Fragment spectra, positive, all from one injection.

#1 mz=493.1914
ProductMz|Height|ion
57.0725|2|
102.1269|2|
131.0917|3|
141.0100|1|
141.0653|2|
147.1157|3|C11H15+
159.0807|4|C11H11O+
205.0401|4|
223.0508|25|
241.0597|3|
271.2066|2|C19H27O+
279.1104|7|C8H25O6P2+
287.0239|2|C11H13O5P2+
305.0294|4|
335.1778|2|C19H28O3P+
364.1867|1|
377.0948|1|
381.0635|4|C17H19O6P2+
433.1574|4|
437.1249|5|C21H27O6P2+
476.2889|2|
493.1893|100|C25H35O6P2+ (precursor)
ID: [M+H]+ of C25H34O6P2; a weak lead is CC(C)(C)c1ccccc1OP1OCC2(CO1)COP(Oc1ccccc1C(C)(C)C)OC2 or something close to it. Class: Benzene and substituted derivatives. Confidence 0.51. Eluted at 277 s.
Chance of each structure for C25H34O6P2 [M+H]+: 28% CC(C)(C)c1ccccc1OP1OCC2(CO1)COP(Oc1ccccc1C(C)(C)C)OC2; 9% CC(C)(C)c1ccc(OP2OCC3(COP(Oc4ccccc4)OC3)CO2)c(C(C)(C)C)c1 (in silico); 63% not listed

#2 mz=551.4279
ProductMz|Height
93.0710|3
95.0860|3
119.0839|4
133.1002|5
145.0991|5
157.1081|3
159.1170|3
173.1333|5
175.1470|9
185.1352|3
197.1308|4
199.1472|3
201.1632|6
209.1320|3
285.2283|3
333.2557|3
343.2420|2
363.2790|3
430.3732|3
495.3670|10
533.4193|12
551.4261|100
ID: Best ion formula, uncertain: C40H55O+. This scan alone may not settle the call. Eluted at 280 s.

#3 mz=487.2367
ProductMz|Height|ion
117.0083|2|
147.0206|7|C5H8O3P+
147.1156|4|
165.0312|3|
165.0924|2|
210.9916|5|C5H9O5P2+
305.0347|5|C11H15O6P2+
361.0959|8|C15H23O6P2+
417.1594|100|C19H31O6P2+
427.3542|5|
469.3882|3|
487.2383|46|C24H41O6P2+ (precursor)
ID: Ion C24H41O6P2+, likely [M+H]+ of C24H40O6P2; structure open. Confidence 0.77. Eluted at 310 s.
Chance of each structure for C24H40O6P2 [M+H]+: 20% CC(C)(C)COP1OCC2(CO1)COP(Oc1ccc(C(C)(C)C)cc1C(C)(C)C)OC2 (in silico); 80% not listed

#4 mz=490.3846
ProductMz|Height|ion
83.0863|19|C6H11+
100.1121|100|C6H14N+
264.2671|2|
490.3885|87|C30H52NO4+ (precursor)
ID: Best ion formula, uncertain: C30H52NO4+. Confidence 0.87. Eluted at 311 s.

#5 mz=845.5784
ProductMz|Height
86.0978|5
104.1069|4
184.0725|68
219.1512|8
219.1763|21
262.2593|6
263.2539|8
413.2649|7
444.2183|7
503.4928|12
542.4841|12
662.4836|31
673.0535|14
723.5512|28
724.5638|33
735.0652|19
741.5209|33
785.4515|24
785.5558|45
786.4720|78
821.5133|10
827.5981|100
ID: Best ion formula, uncertain: C48H82N2O8P+. Another ion of the same compound would help confirm this. Eluted at 320 s.

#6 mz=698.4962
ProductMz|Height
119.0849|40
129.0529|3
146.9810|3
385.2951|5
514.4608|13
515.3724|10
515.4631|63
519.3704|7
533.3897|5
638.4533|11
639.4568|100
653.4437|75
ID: Candidate ion formulas, none certain: C42H68NO7+ (score 0.11, explains 97%). Eluted at 326 s.

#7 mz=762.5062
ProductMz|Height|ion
184.0726|59|C5H15NO4P+
185.0762|3|
219.1737|7|C15H23O+
311.3163|2|
335.2576|3|
337.2704|6|
361.2693|3|
566.4941|16|
579.4952|2|
621.4871|100|C41H65O4+
690.4815|6|C40H69NO6P+
703.4828|3|
704.5200|5|
723.5393|2|
733.0304|4|
744.5460|2|
749.5560|10|
762.5093|98|C43H73NO8P+ (precursor)
ID: Best ion formula, uncertain: C43H73NO8P+. This scan alone may not settle the call. Confidence 0.70. Eluted at 338 s.

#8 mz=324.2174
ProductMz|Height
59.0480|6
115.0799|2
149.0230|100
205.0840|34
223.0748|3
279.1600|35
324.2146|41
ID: Mass differences fit C2H7N to 279.1600. Fragments with one fitting formula: 59.0480 C3H7O+. Eluted at 347 s.

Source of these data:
Preparation in this study: Serum lipid extraction.
Study design: Serum lipidomics of patients with secondary progressive multiple sclerosis (SPMS) compared with benign multiple sclerosis (BMS). The aim is to find lipid biomarkers that distinguish SPMS from BMS. Pooled plasma, lipid standards and experiment pool runs serve as controls.
This injection: run type: pooled QC; method: LC-QTOF positive mode
Data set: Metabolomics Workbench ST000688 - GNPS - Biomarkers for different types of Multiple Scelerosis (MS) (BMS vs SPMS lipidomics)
